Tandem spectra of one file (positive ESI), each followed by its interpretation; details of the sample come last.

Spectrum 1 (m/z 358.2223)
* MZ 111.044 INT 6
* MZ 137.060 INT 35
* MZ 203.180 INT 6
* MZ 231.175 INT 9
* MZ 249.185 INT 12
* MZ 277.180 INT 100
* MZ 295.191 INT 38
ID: Tentative composition C18H32NO6+. (p = 0.73). Retention 4.6 min.
Fragment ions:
- 111.044: C6H7O2+
- 137.060: C8H9O2+
- 203.180: C15H23+
- 231.175: C16H23O+
- 249.185: C16H25O2+
- 277.180: C17H25O3+ (CH7NO3 lost)
- 295.191: C17H27O4+ (CH5NO2 lost)

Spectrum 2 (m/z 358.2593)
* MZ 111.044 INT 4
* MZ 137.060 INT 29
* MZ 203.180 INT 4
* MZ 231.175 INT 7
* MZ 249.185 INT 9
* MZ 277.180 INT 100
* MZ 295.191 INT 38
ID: Tentatively COC(=O)CCCCCCCCCCC1(OC)OC(=O)C(C)=C1C or a related isomer (C19H32O5, [M+NH4]+). (p = 0.51). Retention 4.6 min.
Chance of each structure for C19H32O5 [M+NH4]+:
- 36% COC(=O)CCCCCCCCCCC1(OC)OC(=O)C(C)=C1C
- 4% COC1(OC)CC(=O)C(CCCCCCCCCCO)=C(C)C1=O
- 60% none of these
Fragment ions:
- 111.044: C6H7O2+
- 137.060: C8H9O2+
- 231.175: C16H23O+
- 249.185: C16H25O2+
- 277.180: C17H25O3+ (C2H11NO2 lost)
- 295.191: C17H27O4+ (C2H9NO lost)

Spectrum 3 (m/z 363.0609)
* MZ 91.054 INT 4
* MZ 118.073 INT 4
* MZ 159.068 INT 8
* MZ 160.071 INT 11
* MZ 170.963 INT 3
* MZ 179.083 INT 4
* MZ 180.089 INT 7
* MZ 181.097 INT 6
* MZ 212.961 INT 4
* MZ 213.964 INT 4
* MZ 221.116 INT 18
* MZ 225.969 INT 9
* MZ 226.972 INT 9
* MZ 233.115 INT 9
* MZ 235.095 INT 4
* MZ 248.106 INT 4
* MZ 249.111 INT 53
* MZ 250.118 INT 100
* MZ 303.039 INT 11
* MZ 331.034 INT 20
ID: Precursor loses CH4O to 331.034, C2H4O2 to 303.039. No formula scored well. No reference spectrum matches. Retention 4.7 min.

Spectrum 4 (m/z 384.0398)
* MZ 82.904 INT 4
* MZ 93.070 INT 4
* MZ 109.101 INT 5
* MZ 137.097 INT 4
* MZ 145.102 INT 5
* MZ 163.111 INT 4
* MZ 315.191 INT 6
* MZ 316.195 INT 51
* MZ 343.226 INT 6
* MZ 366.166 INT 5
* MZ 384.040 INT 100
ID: Fragments with one fitting formula: 145.102 C11H13+, 109.101 C8H13+, 93.070 C7H9+. No formula scored well. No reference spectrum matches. Retention 4.7 min.

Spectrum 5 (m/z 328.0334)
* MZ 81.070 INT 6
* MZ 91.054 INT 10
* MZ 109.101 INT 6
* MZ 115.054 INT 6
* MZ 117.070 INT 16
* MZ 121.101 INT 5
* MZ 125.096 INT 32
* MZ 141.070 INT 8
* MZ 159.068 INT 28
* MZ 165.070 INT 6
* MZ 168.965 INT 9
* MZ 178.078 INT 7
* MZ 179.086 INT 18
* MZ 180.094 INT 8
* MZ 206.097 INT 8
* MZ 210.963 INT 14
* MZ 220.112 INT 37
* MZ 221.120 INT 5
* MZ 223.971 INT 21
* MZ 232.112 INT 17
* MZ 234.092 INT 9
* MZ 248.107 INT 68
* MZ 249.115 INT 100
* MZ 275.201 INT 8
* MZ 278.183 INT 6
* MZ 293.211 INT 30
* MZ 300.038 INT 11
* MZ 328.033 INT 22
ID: C17H15BrNO+; most likely C17H14BrNO as [M+H]+. No structure assigned. (p = 0.82). Retention 4.7 min.
Fragment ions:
- 81.070: C6H9+
- 91.054: C7H7+
- 115.054: C9H7+
- 117.070: C9H9+
- 141.070: C11H9+
- 159.068: C10H9NO+•
- 165.070: C13H9+
- 168.965: C7H6Br+
- 179.086: C14H11+
- 206.097: C15H12N+
- 210.963: C8H6BrNO+•
- 220.112: C16H14N+
- 223.971: C9H7BrNO+
- 232.112: C17H14N+ (HBrO lost)
- 234.092: C16H12NO+ (CH3Br lost)
- 248.107: C17H14NO+ (HBr lost)
- 249.115: C17H15NO+•
- 300.038: C16H15BrN+ (CO lost)
- 328.033: C17H15BrNO+ precursor

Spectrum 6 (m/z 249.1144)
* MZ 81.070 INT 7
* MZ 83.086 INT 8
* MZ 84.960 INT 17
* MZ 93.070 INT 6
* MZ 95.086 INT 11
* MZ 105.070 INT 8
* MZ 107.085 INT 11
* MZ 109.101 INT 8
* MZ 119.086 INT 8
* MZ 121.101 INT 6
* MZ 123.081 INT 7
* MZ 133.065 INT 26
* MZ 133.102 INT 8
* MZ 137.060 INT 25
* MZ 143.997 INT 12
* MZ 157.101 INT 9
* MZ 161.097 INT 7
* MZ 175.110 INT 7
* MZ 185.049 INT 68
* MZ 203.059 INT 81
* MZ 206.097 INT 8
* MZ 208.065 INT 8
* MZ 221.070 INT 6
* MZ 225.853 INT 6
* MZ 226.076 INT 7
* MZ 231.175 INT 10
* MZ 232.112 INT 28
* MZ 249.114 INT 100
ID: Fragments with one fitting formula: 157.101 C12H13+, 133.102 C10H13+, 123.081 C8H11O+, 121.101 C9H13+, 119.086 C9H11+, 109.101 C8H13+, 107.085 C8H11+, 105.070 C8H9+, 95.086 C7H11+, 93.070 C7H9+, 83.086 C6H11+, 81.070 C6H9+. No formula scored well. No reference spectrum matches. Retention 4.7 min.

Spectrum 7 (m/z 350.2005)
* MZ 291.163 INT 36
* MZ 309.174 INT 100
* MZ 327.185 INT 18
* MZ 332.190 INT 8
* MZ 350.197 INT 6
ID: Tentative formulas, best first: C16H32NO5S+, score 0.31. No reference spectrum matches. Retention 4.7 min.

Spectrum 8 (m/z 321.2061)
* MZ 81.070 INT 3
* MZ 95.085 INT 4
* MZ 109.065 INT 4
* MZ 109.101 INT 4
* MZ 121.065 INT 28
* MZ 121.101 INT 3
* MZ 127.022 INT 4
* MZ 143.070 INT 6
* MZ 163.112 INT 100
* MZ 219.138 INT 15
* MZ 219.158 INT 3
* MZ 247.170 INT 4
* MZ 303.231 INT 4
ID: C19H29O4+; most likely C19H28O4 as [M+H]+. No structure assigned. (p = 0.77). Retention 4.8 min.
Fragment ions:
- 121.065: C8H9O+
- 143.070: C7H11O3+
- 163.112: C11H15O+
- 219.138: C14H19O2+

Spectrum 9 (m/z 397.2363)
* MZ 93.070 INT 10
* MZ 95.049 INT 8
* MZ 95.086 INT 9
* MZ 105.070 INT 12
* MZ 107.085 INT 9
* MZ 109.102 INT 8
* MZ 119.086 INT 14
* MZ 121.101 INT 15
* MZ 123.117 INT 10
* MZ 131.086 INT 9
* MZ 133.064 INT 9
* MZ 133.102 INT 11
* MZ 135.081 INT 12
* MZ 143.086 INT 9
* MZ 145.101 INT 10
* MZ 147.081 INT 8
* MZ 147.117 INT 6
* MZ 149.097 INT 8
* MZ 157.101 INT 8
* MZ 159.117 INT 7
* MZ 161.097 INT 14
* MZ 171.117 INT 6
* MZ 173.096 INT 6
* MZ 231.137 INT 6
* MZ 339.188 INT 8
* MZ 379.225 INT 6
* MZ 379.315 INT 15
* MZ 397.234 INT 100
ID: Precursor loses H2O to 379.225. Fragments with one fitting formula: 171.117 C13H15+, 159.117 C12H15+, 157.101 C12H13+, 149.097 C10H13O+, 147.117 C11H15+, 145.101 C11H13+, 143.086 C11H11+, 135.081 C9H11O+, 133.102 C10H13+, 131.086 C10H11+, 123.117 C9H15+, 121.101 C9H13+, 119.086 C9H11+, 109.102 C8H13+, 107.085 C8H11+, 105.070 C8H9+, 95.086 C7H11+, 95.049 C6H7O+, 93.070 C7H9+. No formula scored well. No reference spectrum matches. Retention 4.8 min.

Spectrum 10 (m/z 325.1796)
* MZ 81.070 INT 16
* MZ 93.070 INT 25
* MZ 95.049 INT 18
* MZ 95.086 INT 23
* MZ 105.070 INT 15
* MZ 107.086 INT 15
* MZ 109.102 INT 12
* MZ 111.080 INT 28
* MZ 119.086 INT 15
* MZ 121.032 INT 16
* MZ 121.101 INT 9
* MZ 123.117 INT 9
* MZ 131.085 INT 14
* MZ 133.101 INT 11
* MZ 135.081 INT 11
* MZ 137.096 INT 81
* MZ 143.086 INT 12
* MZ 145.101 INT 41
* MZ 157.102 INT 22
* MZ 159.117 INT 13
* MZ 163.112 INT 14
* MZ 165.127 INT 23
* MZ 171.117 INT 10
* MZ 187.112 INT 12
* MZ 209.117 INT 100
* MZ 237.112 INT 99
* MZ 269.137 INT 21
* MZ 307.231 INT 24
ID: Tentative composition C21H25O3+. A better scan would help confirm this. (p = 0.73). Retention 4.8 min.
Fragment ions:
- 81.070: C6H9+
- 93.070: C7H9+
- 95.049: C6H7O+
- 95.086: C7H11+
- 105.070: C8H9+
- 107.086: C8H11+
- 109.102: C8H13+
- 111.080: C7H11O+
- 119.086: C9H11+
- 121.101: C9H13+
- 123.117: C9H15+
- 131.085: C10H11+
- 133.101: C10H13+
- 135.081: C9H11O+
- 137.096: C9H13O+
- 143.086: C11H11+
- 145.101: C11H13+
- 157.102: C12H13+
- 159.117: C12H15+
- 163.112: C11H15O+
- 165.127: C11H17O+
- 171.117: C13H15+
- 187.112: C13H15O+
- 209.117: C12H17O3+

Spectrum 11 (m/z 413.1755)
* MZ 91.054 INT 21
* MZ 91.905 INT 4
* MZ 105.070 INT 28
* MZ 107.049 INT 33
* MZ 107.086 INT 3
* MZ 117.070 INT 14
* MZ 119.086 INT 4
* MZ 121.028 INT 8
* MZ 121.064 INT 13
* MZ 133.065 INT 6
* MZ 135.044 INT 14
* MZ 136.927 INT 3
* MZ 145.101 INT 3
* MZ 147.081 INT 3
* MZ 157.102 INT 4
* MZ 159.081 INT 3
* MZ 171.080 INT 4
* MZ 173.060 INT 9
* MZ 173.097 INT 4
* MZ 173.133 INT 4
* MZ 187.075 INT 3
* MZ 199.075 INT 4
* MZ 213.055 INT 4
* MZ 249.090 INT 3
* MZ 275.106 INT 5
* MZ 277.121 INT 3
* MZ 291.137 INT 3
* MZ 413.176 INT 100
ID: Tentative formulas, best first: C27H25O4+, score 0.78. Assuming C27H25O4+: peaks explained: 275.106 C19H15O2+, 213.055 C13H9O3+, 199.075 C13H11O2+, 187.075 C12H11O2+, 173.133 C13H17+, 173.097 C12H13O+, 173.060 C11H9O2+, 171.080 C12H11O+, 159.081 C11H11O+, 157.102 C12H13+, 147.081 C10H11O+, 145.101 C11H13+, 135.044 C8H7O2+, 133.065 C9H9O+, 121.064 C8H9O+, 121.028 C7H5O2+, 119.086 C9H11+, 117.070 C9H9+, 107.086 C8H11+, 107.049 C7H7O+, 105.070 C8H9+, 91.054 C7H7+. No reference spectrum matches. Retention 4.8 min.

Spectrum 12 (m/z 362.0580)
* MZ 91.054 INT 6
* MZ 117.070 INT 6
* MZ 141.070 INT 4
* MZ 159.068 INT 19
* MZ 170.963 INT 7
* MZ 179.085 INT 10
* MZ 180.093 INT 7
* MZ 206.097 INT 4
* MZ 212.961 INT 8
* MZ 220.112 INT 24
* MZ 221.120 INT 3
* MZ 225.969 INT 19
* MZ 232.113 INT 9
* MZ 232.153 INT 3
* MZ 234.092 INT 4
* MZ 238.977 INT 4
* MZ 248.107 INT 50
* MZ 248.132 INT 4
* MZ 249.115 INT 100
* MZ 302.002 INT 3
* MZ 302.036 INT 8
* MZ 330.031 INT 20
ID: Probably not a sample metabolite as such: calcium adduct ion, CaC12H20NO7S+. (p = 0.51). Retention 4.8 min.

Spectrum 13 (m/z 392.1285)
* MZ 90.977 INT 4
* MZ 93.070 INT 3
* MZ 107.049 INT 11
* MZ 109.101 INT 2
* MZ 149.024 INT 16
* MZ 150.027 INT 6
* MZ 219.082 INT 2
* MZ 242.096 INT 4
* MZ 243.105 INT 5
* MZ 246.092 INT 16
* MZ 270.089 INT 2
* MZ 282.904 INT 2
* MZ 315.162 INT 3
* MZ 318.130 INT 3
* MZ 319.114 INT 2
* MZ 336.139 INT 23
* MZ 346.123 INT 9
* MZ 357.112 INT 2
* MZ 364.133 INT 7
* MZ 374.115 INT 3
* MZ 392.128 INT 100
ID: Tentative composition C26H18NO3+. (p = 0.79). Retention 4.8 min.
Chance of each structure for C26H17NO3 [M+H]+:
- 9% O=C1C=CC(=C2C=CN3C(=O)C(c4ccccc4)=C(c4ccccc4)C3=C2)C(O)=C1
- 3% O=C1C=CC(=C2C=CN3C(=O)C(c4ccccc4)=C(c4ccccc4)C3=C2)C(=O)C1
- 3% 2-(4-methylphenyl)-5,6-diphenyl-1,3-benzoxazole-4,7-dione, Cc1ccc(-c2nc3c(o2)C(=O)C(c2ccccc2)=C(c2ccccc2)C3=O)cc1
- 85% none of these
Fragment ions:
- 107.049: C7H7O+
- 149.024: C8H5O3+
- 219.082: C16H11O+
- 242.096: C18H12N+
- 243.105: C18H13N+•
- 246.092: C17H12NO+
- 336.139: C24H18NO+ (C2O2 lost)
- 346.123: C25H16NO+ (CH2O2 lost)
- 364.133: C25H18NO2+ (CO lost)
- 392.128: C26H18NO3+ precursor

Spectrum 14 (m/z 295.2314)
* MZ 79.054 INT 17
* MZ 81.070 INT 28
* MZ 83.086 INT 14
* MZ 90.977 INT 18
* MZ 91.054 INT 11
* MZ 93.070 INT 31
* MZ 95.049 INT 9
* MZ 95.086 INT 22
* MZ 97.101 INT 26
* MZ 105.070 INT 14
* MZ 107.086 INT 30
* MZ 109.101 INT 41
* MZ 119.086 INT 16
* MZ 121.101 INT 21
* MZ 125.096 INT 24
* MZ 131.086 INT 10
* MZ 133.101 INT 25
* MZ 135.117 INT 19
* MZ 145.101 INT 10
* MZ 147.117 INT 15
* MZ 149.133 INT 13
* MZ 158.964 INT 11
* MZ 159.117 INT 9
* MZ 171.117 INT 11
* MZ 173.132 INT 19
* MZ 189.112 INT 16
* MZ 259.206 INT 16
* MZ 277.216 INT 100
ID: Fragments with one fitting formula: 95.086 C7H11+, 95.049 C6H7O+, 93.070 C7H9+, 91.054 C7H7+, 83.086 C6H11+, 81.070 C6H9+, 79.054 C6H7+. No formula scored well. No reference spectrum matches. Retention 4.9 min.

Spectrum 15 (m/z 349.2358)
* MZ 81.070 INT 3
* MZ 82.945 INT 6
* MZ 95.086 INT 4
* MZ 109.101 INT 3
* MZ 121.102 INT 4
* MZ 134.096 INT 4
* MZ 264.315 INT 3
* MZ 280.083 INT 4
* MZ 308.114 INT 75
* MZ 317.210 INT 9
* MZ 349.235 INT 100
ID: Precursor loses CH4O to 317.210. Fragments with one fitting formula: 134.096 C9H12N+, 121.102 C9H13+. No formula scored well. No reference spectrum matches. Retention 4.9 min.

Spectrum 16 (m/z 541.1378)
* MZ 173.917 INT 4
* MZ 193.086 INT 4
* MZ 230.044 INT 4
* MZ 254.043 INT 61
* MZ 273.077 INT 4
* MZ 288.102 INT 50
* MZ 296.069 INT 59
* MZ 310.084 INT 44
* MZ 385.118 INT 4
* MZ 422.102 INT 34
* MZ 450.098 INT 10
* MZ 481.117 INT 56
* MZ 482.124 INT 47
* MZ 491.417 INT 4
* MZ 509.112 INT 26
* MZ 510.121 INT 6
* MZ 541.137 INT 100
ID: [M+Na]+ of C31H22N2O6; best candidate, uncertain: COC(=O)C(=Cc1ccc(O)cc1)c1[nH]c2ccccc2c1C1=C(C(=O)OC)c2c([nH]c3ccccc23)C1=O. This ion alone may not settle the call. (p = 0.60). Retention 4.9 min.
Fragment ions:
- 193.086: C11H13O3+
- 230.044: C10H9NNaO4+
- 254.043: C12H9NNaO4+
- 288.102: C19H14NO2+
- 296.069: C18H11NNaO2+
- 310.084: C19H13NNaO2+
- 422.102: C26H16NO5+
- 450.098: C27H16NO6+ (C4H6NNa lost)
- 481.117: C29H18N2NaO4+ (C2H4O2 lost)
- 482.124: C29H19N2NaO4+•
- 509.112: C30H18N2NaO5+ (CH4O lost)
- 541.137: C31H22N2NaO6+ precursor

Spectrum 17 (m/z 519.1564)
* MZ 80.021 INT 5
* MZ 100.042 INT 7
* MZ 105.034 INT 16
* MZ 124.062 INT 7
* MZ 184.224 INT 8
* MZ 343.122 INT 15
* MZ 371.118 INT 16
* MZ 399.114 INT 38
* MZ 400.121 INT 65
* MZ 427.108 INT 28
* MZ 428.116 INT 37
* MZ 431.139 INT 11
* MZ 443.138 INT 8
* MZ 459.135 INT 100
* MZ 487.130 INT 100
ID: [M+H]+ of C31H22N2O6; best candidate, uncertain: COC(=O)C(=Cc1ccc(O)cc1)c1[nH]c2ccccc2c1C1=C(C(=O)OC)c2c([nH]c3ccccc23)C1=O. (p = 0.66). Retention 5.0 min.
Chance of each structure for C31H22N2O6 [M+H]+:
- 66% COC(=O)C(=Cc1ccc(O)cc1)c1[nH]c2ccccc2c1C1=C(C(=O)OC)c2c([nH]c3ccccc23)C1=O
- 34% none of these
Fragment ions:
- 105.034: C7H5O+
- 343.122: C22H17NO3+•
- 371.118: C26H15N2O+
- 399.114: C27H15N2O2+
- 400.121: C27H16N2O2+•
- 427.108: C28H15N2O3+ (C3H8O3 lost)
- 428.116: C28H16N2O3+•
- 431.139: C28H19N2O3+ (C3H4O3 lost)
- 443.138: C29H19N2O3+ (C2H4O3 lost)
- 459.135: C29H19N2O4+ (C2H4O2 lost)
- 487.130: C30H19N2O5+ (CH4O lost)

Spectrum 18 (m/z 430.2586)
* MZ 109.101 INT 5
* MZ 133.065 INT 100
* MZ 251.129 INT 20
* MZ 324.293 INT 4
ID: Tentative formulas, best first: C25H36NO5+, score 0.70. Assuming C25H36NO5+: assigned ions: 251.129 C14H19O4+, 133.065 C9H9O+, 109.101 C8H13+. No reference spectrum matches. Retention 5.0 min.

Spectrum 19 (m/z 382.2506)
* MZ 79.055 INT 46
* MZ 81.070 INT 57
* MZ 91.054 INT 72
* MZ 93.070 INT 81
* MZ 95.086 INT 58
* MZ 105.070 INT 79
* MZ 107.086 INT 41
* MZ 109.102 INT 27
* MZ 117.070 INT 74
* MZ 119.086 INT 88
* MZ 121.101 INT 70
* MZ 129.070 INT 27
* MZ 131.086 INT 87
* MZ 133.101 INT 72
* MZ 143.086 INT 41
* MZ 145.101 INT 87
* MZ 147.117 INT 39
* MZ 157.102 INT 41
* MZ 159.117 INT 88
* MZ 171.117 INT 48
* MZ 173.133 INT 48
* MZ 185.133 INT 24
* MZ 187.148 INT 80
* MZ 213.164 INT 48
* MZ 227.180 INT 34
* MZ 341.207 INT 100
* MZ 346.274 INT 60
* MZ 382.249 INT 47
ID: Precursor loses HCl to 346.274. Fragments with one fitting formula: 173.133 C13H17+, 171.117 C13H15+, 159.117 C12H15+, 157.102 C12H13+, 147.117 C11H15+, 145.101 C11H13+, 143.086 C11H11+, 133.101 C10H13+, 131.086 C10H11+, 129.070 C10H9+, 121.101 C9H13+, 119.086 C9H11+, 117.070 C9H9+, 109.102 C8H13+, 107.086 C8H11+, 105.070 C8H9+, 95.086 C7H11+, 93.070 C7H9+, 91.054 C7H7+, 81.070 C6H9+, 79.055 C6H7+. Commonly read as 91.054 (benzyl or tropylium), though other structures fit. No formula scored well. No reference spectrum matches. Retention 5.0 min.

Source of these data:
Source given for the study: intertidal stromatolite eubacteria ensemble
Acquired on: Q Exactive
Preparation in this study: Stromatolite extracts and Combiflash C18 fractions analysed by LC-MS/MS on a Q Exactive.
Setting: intertidal pool
Title: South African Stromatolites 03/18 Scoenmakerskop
